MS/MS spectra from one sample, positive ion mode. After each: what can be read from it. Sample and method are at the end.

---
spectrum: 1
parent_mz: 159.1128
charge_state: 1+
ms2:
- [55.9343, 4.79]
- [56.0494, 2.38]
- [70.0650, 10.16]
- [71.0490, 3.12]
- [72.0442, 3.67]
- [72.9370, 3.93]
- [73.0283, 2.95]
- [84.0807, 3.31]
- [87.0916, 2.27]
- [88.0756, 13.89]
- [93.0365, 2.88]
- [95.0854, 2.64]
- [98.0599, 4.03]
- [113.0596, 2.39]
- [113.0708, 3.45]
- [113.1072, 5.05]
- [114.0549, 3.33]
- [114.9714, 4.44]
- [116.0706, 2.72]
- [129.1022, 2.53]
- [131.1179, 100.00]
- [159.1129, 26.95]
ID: Likely 4-(2-hydroxyethyl)piperazine-1-carbaldehyde, O=CN1CCN(CCO)CC1 (C7H14N2O2, [M+H]+). (p = 0.72). RT = 1.1 min Collision energy 35.
Structure candidates for C7H14N2O2 [M+H]+, most likely first: 4-(2-hydroxyethyl)piperazine-1-carbaldehyde, O=CN1CCN(CCO)CC1 (0.72); 1-(2-hydroxyethyl)-3-methylpiperazin-2-one, CC1NCCN(CCO)C1=O (0.03); not listed (0.25)
Peak formulas, by exact mass: 70.0650 C4H8N+ (C3H7NO2 lost); 88.0756 C4H10NO+ (C3H5NO lost); 98.0599 C5H8NO+ (C2H7NO lost); 113.1072 C6H13N2+ (CH2O2 lost); 131.1179 C6H15N2O+ (CO lost); 159.1129 C7H15N2O2+ (precursor)

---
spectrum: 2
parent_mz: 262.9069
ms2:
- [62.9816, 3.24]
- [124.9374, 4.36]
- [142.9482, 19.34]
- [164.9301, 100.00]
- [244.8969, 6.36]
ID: Likely inorganic or metal-containing ion. (p = 0.80). RT = 1.1 min Collision energy 35.

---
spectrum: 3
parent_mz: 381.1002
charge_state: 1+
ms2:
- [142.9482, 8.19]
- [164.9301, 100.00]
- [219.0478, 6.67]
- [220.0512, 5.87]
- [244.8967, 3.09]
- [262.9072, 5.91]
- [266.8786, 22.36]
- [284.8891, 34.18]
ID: Tentative composition C12H22NaO12+. Some main peaks are unassigned, so the spectrum may be mixed. RT = 1.1 min Collision energy 35.

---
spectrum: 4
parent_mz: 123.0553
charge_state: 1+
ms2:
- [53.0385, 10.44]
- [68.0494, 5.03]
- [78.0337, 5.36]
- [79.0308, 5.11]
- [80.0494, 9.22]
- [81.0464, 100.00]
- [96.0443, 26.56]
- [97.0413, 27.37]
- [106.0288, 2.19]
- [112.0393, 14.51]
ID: The ion is C6H7N2O+. Some main peaks are unassigned, so the spectrum may be mixed. RT = 1.1 min Collision energy 35.

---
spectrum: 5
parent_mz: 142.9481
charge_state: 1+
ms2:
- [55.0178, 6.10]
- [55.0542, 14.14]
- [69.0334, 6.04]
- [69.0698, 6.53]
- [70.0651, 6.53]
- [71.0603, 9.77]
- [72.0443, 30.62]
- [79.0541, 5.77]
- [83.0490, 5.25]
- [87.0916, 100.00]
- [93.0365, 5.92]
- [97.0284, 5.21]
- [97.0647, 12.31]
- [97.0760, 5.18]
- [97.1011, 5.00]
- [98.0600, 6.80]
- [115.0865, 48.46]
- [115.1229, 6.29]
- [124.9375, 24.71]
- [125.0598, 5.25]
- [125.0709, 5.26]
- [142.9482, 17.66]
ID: Precursor loses H2O to 124.9375. RT = 1.1 min Collision energy 35.

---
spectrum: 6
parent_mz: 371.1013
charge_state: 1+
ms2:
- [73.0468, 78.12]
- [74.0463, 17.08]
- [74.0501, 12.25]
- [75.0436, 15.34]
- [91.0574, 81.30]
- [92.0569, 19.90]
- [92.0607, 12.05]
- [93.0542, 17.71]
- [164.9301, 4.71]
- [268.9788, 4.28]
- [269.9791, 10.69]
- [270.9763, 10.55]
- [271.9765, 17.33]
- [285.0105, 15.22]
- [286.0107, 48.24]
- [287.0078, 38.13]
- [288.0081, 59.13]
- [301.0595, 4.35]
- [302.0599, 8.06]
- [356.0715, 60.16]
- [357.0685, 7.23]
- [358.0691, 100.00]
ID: Likely metal adduct ion. (p = 0.50). RT = 1.1 min Collision energy 35.

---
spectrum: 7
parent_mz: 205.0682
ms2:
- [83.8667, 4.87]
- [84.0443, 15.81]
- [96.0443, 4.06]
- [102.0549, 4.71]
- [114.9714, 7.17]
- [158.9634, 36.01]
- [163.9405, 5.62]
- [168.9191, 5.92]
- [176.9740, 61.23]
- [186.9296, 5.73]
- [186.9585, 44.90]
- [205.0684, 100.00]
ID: By mass alone: 102.0549 C4H8NO2+, 96.0443 C5H6NO+, 84.0443 C4H6NO+. Often a marker: 84.0443 (glutamate or glutamine fragment); isomers are possible. RT = 1.1 min Collision energy 35.

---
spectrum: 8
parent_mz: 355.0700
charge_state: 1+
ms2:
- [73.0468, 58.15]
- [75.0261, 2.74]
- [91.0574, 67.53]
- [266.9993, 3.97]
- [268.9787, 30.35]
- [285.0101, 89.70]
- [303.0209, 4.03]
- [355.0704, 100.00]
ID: Likely siloxane background ion. (p = 0.95). RT = 1.1 min Collision energy 35.

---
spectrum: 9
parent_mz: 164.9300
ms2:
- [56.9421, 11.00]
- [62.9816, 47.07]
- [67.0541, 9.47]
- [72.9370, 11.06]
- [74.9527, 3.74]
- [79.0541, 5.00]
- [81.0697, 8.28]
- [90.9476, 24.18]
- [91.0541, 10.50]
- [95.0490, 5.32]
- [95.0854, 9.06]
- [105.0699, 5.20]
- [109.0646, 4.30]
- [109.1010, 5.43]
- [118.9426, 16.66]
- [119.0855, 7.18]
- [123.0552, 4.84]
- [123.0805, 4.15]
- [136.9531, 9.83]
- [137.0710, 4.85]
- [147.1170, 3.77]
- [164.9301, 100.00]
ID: Not annotated. RT = 1.1 min Collision energy 35.

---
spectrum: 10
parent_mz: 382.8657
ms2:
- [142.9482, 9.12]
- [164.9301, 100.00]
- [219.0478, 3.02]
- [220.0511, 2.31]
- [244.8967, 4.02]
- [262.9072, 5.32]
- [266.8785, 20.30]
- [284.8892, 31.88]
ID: Likely inorganic or metal-containing ion. (p = 0.80). RT = 1.1 min Collision energy 35.

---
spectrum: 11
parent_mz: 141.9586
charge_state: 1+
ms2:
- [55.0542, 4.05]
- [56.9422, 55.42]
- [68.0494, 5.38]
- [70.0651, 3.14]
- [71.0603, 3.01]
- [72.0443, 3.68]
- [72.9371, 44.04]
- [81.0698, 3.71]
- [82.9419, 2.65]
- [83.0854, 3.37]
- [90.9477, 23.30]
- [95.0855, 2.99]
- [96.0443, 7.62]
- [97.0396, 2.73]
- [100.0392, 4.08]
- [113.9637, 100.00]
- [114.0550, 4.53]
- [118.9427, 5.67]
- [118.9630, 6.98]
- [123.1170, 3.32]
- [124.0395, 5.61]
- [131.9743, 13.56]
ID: Probably not a sample metabolite as such: iron adduct ion, FeC3H4NO2+. (p = 0.97). RT = 1.1 min Collision energy 35.

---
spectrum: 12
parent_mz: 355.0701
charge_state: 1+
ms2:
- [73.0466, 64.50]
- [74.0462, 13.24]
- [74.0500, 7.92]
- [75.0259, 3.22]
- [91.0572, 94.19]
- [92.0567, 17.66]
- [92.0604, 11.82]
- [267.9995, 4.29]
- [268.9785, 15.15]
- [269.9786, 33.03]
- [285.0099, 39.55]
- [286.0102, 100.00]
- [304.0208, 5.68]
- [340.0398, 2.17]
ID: Likely siloxane background ion. A better scan would help confirm this. (p = 0.93). RT = 1.1 min Collision energy 35.

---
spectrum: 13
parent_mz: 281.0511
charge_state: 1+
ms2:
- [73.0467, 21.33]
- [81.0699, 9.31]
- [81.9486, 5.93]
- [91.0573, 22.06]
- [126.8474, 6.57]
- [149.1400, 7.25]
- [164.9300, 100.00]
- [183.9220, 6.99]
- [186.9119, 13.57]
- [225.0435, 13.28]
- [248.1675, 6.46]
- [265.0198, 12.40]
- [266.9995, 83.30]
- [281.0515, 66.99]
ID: Likely siloxane background ion. (p = 0.95). RT = 1.1 min Collision energy 35.

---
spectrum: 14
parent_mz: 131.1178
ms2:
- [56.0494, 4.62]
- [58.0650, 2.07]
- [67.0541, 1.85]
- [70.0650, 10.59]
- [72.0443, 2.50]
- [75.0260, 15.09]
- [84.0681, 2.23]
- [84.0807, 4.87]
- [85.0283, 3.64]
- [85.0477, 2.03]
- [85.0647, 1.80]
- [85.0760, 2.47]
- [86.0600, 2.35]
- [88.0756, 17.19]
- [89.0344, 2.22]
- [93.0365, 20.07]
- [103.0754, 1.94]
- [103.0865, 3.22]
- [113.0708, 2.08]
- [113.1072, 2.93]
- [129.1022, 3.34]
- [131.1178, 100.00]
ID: The ion is C6H15N2O+. May be an in-source fragment. (p = 1.00). RT = 1.1 min Collision energy 35.
Peak formulas, by exact mass: 56.0494 C3H6N+ (C3H9NO lost); 58.0650 C3H8N+ (C3H7NO lost); 67.0541 C5H7+ (CH8N2O lost); 70.0650 C4H8N+ (C2H7NO lost); 72.0443 C3H6NO+ (C3H9N lost); 84.0807 C5H10N+ (CH5NO lost); 85.0647 C5H9O+ (CH6N2 lost); 85.0760 C4H9N2+ (C2H6O lost); 86.0600 C4H8NO+ (C2H7N lost); 88.0756 C4H10NO+ (C2H5N lost); 103.0865 C4H11N2O+ (C2H4 lost); 113.1072 C6H13N2+ (H2O lost); 131.1178 C6H15N2O+ (precursor)

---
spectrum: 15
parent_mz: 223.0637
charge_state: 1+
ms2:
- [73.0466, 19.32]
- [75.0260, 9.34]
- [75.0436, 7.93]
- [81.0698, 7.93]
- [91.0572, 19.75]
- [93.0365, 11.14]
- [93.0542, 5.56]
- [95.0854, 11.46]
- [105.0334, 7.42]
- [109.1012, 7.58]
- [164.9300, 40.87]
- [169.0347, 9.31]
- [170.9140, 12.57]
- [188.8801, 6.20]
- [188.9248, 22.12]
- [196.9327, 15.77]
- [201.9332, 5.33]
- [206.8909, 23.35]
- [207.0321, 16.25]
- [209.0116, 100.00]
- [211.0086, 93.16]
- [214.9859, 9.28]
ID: By mass alone: 95.0854 C7H11+, 93.0542 C3H9O3+, 81.0698 C6H9+, 75.0436 C3H7O2+. RT = 1.1 min Collision energy 35.

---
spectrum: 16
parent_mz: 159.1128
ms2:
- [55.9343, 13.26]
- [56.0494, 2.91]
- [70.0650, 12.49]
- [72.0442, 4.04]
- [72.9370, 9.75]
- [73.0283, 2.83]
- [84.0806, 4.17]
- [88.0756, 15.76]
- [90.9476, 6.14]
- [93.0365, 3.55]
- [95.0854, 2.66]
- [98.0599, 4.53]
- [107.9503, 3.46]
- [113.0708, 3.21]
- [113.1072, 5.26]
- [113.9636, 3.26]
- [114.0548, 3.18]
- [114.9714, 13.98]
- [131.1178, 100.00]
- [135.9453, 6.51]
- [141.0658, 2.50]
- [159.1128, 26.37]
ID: Tentatively 4-(2-hydroxyethyl)piperazine-1-carbaldehyde, O=CN1CCN(CCO)CC1 or a related isomer (C7H14N2O2, [M+H]+). (p = 0.52) The spectrum may be mixed. RT = 1.1 min Collision energy 35.
Structure candidates for C7H14N2O2 [M+H]+, most likely first: 4-(2-hydroxyethyl)piperazine-1-carbaldehyde, O=CN1CCN(CCO)CC1 (0.42); 2-(2-hydroxyethyl)piperazine-1-carbaldehyde, O=CN1CCNCC1CCO (0.03); not listed (0.55)
Peak formulas, by exact mass: 70.0650 C4H8N+ (C3H7NO2 lost); 72.0442 C3H6NO+ (C4H9NO lost); 84.0806 C5H10N+ (C2H5NO2 lost); 88.0756 C4H10NO+ (C3H5NO lost); 98.0599 C5H8NO+ (C2H7NO lost); 113.1072 C6H13N2+ (CH2O2 lost); 131.1178 C6H15N2O+ (CO lost); 159.1128 C7H15N2O2+ (precursor)

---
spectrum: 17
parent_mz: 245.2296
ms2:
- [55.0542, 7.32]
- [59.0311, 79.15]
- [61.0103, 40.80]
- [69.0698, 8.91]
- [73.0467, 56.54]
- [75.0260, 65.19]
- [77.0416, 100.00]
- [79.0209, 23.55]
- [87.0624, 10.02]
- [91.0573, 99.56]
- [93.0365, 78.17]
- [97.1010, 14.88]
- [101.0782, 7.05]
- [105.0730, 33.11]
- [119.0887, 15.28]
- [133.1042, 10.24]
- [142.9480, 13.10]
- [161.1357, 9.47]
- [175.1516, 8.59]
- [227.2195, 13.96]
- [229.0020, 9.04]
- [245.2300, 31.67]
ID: Precursor loses H2O to 227.2195. RT = 1.2 min Collision energy 35.

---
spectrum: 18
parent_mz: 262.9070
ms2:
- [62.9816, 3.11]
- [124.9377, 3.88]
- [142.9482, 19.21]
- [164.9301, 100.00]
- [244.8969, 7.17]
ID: Likely inorganic or metal-containing ion. (p = 0.80). RT = 1.2 min Collision energy 35.

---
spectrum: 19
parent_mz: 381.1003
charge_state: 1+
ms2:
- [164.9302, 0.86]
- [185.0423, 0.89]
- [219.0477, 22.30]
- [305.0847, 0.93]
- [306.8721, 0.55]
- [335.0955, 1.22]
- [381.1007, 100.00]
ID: Likely Lactobionic acid, O=C(O)C(O)C(O)C(OC1OC(CO)C(O)C(O)C1O)C(O)CO or a close isomer (C12H22O12, [M+Na]+). (p = 0.84). RT = 1.2 min Collision energy 35.
Structure candidates for C12H22O12 [M+Na]+, most likely first: Lactobionic acid, O=C(O)C(O)C(O)C(OC1OC(CO)C(O)C(O)C1O)C(O)CO (0.44); melibionic acid, O=C(O)C(O)C(O)C(O)C(O)COC1OC(CO)C(O)C(O)C1O (0.05); not listed (0.51)
Peak formulas, by exact mass: 185.0423 C6H10NaO5+ (C6H12O7 lost); 219.0477 C6H12NaO7+ (C6H10O5 lost); 305.0847 C10H18NaO9+ (C2H4O3 lost); 335.0955 C11H20NaO10+ (CH2O2 lost); 381.1007 C12H22NaO12+ (precursor)

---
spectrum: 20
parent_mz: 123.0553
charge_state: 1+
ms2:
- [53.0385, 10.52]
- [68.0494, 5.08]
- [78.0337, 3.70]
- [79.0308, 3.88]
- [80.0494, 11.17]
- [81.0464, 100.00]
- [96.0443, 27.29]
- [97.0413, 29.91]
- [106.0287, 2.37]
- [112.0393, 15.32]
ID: The ion is C6H7N2O+. Some main peaks are unassigned, so the spectrum may be mixed. RT = 1.2 min Collision energy 35.

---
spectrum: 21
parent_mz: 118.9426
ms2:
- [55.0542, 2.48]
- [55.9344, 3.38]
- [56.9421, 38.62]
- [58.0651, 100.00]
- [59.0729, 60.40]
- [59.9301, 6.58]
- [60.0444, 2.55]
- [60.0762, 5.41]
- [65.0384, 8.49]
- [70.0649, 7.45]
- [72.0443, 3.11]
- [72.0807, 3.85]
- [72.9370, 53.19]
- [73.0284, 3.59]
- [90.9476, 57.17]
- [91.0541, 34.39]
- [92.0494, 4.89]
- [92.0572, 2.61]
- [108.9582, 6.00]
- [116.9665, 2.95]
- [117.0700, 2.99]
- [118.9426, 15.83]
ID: Probably not a sample metabolite as such: iron adduct ion, FeCH3O3+. (p = 0.97). RT = 1.2 min Collision energy 35.

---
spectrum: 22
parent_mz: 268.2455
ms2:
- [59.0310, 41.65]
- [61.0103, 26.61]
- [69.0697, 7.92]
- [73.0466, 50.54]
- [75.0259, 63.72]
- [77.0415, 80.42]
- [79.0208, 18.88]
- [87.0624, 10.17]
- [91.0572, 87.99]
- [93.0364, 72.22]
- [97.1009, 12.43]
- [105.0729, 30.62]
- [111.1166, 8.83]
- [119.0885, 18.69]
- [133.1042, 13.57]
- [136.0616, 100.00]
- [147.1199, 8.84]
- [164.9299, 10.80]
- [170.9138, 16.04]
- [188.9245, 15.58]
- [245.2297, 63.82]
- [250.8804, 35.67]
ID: Unknown. RT = 1.2 min Collision energy 35.

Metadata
Organism or sample type: Homo sapiens
Acquired on: Thermo Orbitrap Fusion Lumos Tribrid
Material: pre-infusion CD19 CAR-T cells
Clinical group: leukemia
Method: reversed-phase positive mode
This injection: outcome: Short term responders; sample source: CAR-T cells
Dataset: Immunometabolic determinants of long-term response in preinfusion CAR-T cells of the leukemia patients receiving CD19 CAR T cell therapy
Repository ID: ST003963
